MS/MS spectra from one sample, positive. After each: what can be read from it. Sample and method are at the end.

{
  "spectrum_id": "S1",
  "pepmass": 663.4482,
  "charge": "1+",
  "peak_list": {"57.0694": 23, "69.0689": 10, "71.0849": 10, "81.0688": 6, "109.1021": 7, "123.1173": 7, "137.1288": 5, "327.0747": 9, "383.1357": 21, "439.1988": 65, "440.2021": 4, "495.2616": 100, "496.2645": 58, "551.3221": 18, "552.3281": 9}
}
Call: By mass alone: 81.0688 C6H9+, 71.0849 C5H11+, 69.0689 C5H9+, 57.0694 C4H9+. No confident formula. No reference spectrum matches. Retention 2268 s.

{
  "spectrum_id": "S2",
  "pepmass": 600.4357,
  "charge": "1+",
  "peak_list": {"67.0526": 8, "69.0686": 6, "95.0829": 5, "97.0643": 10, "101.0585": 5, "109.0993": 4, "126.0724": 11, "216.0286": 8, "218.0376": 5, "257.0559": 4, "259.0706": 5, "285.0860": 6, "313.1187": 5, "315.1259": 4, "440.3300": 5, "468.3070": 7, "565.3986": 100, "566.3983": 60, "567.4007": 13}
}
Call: Precursor loses H2O + NH3 to 565.3986. By mass alone: 69.0686 C5H9+. No confident formula. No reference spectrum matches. Retention 2269 s.

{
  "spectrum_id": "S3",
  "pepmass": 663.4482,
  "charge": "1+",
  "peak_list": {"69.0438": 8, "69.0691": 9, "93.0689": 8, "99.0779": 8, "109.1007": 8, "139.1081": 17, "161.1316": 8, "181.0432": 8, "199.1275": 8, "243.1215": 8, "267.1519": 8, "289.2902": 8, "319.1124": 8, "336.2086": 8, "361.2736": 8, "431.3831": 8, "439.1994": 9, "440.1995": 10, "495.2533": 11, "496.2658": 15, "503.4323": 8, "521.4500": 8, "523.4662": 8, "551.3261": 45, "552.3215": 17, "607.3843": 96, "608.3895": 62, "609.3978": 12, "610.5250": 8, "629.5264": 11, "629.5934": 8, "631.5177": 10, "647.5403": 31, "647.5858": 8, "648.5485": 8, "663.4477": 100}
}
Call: Likely formula C42H63O4P ([M+H]+, ion C42H64O4P+). Retention 2272 s.

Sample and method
MS platform: 6520 Quadrupole Time-of-Flight LC/MS
Study design: Brachypodium distachyon was grown semihydroponically with or without Pseudomonas fluorescens SBW25 and with or without iron in the watering solution. The growth solution (exometabolome) was analysed to see how iron deprivation and the bacterium change exuded metabolites such as phytosiderophores.
Run type: blank
Dataset: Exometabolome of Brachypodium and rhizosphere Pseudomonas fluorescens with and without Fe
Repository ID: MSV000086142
